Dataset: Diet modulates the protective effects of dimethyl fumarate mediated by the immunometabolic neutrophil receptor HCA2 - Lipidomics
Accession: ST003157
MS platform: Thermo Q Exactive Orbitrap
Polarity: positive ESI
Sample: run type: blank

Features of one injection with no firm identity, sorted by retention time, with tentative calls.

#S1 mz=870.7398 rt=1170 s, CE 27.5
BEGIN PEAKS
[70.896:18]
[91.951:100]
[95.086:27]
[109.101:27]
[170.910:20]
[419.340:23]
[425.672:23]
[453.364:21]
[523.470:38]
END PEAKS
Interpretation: Not annotated.

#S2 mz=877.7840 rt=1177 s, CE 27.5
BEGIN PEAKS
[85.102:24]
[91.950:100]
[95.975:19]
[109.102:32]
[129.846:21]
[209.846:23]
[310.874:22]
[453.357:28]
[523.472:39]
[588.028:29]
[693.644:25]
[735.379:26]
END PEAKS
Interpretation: Unknown.

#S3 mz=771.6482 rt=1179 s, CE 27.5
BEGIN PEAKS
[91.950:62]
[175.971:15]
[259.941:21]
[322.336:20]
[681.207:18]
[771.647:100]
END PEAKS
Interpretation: The ion is C47H88NaO6+. Another ion of the same compound would help confirm this. Some main peaks are unassigned, so the spectrum may be mixed.

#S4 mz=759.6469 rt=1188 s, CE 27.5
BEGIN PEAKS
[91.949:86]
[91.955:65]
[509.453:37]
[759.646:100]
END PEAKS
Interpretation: The ion is C46H88NaO6+. Another ion of the same compound would help confirm this. Some main peaks are unassigned, so the spectrum may be mixed.

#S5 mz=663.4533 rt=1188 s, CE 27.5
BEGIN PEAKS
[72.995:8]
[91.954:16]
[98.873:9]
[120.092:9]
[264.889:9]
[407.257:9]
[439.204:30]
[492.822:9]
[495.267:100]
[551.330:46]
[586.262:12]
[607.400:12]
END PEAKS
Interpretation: [M+H]+ of C42H63O4P; best candidate, uncertain: Tris(2,4-di-tert-butylphenyl)phosphate, CC(C)(C)c1ccc(OP(=O)(Oc2ccc(C(C)(C)C)cc2C(C)(C)C)Oc2ccc(C(C)(C)C)cc2C(C)(C)C)c(C(C)(C)C)c1. This scan alone may not settle the call.
Peak formulas, by exact mass: 439.204 C26H32O4P+; 495.267 C30H40O4P+; 551.330 C34H48O4P+
Candidates for C42H63O4P [M+H]+, with the chance of each: 0.64 Tris(2,4-di-tert-butylphenyl)phosphate, CC(C)(C)c1ccc(OP(=O)(Oc2ccc(C(C)(C)C)cc2C(C)(C)C)Oc2ccc(C(C)(C)C)cc2C(C)(C)C)c(C(C)(C)C)c1; 0.06 tris(3,5-ditert-butylphenyl) phosphate, CC(C)(C)c1cc(OP(=O)(Oc2cc(C(C)(C)C)cc(C(C)(C)C)c2)Oc2cc(C(C)(C)C)cc(C(C)(C)C)c2)cc(C(C)(C)C)c1; 0.30 other

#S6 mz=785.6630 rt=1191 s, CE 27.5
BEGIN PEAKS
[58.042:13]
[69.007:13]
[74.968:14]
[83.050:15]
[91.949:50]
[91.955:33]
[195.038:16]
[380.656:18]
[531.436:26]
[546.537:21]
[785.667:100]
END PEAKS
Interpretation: Ion formula probably C48H90NaO6+. Another ion of the same compound would help confirm this.

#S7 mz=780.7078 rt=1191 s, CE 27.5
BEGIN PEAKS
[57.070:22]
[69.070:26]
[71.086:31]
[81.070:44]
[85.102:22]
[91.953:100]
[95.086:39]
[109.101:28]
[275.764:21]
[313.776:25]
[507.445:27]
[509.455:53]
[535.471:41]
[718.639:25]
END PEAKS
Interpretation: Ion formula probably C48H94NO6+.
Peak formulas, by exact mass: 57.070 C4H9+; 69.070 C5H9+; 71.086 C5H11+; 81.070 C6H9+; 85.102 C6H13+; 95.086 C7H11+; 109.101 C8H13+; 507.445 C32H59O4+; 509.455 C32H61O4+; 535.471 C34H63O4+; 718.639 C45H84NO5+

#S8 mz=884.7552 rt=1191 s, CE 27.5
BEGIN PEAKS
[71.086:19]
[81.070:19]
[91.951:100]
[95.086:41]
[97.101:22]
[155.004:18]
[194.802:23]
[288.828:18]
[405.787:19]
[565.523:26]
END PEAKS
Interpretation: No annotation.

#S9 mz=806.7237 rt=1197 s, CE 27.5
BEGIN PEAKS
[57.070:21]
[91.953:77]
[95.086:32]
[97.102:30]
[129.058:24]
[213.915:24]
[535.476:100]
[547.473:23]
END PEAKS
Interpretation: Ion formula probably C50H96NO6+.
Peak formulas, by exact mass: 57.070 C4H9+; 95.086 C7H11+; 97.102 C7H13+; 535.476 C34H63O4+; 547.473 C35H63O4+

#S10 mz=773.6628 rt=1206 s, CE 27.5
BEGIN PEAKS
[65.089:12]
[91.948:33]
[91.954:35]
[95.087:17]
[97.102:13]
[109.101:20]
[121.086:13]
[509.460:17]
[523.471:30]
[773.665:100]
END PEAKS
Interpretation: The ion is C47H90NaO6+. Another ion of the same compound would help confirm this.
Peak formulas, by exact mass: 95.087 C7H11+; 97.102 C7H13+; 109.101 C8H13+; 121.086 C5H13O3+; 509.460 C32H61O4+; 773.665 C47H90NaO6+ (precursor)

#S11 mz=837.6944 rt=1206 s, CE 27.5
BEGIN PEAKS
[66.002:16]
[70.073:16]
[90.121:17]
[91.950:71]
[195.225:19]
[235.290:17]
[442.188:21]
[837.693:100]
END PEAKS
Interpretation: Ion formula probably C52H94NaO6+. Another ion of the same compound would help confirm this. Some main peaks are unassigned, so the spectrum may be mixed.

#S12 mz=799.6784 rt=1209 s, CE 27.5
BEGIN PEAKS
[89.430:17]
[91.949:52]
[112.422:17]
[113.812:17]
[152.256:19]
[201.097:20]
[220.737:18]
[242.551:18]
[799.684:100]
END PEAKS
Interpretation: The ion is C49H92NaO6+. Another ion of the same compound would help confirm this. Some main peaks are unassigned, so the spectrum may be mixed.

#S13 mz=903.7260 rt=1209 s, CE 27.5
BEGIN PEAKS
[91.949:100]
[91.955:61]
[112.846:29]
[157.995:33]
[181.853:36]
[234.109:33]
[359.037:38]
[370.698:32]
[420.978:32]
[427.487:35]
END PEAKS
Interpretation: Ion formula probably C57H98NaO6+. The selected precursor is its M+2 isotope peak.

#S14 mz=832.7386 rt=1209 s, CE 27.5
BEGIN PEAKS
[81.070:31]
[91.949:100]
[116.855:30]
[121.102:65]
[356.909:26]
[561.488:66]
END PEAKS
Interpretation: Ion formula probably C52H98NO6+.
Peak formulas, by exact mass: 81.070 C6H9+; 121.102 C9H13+; 561.488 C36H65O4+

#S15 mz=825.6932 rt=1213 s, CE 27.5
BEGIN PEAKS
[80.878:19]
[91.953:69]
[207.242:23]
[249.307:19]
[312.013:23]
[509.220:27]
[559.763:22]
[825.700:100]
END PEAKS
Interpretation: The ion is C51H94NaO6+. This scan alone may not settle the call. Some main peaks are unassigned, so the spectrum may be mixed.

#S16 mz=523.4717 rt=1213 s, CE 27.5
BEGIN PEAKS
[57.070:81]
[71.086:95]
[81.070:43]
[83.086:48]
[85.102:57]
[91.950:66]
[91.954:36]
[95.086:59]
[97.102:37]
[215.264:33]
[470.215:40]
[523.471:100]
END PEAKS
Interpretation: Ion formula probably C33H63O4+.
Peak formulas, by exact mass: 57.070 C4H9+; 71.086 C5H11+; 81.070 C6H9+; 83.086 C6H11+; 85.102 C6H13+; 95.086 C7H11+; 97.102 C7H13+; 523.471 C33H63O4+ (precursor)
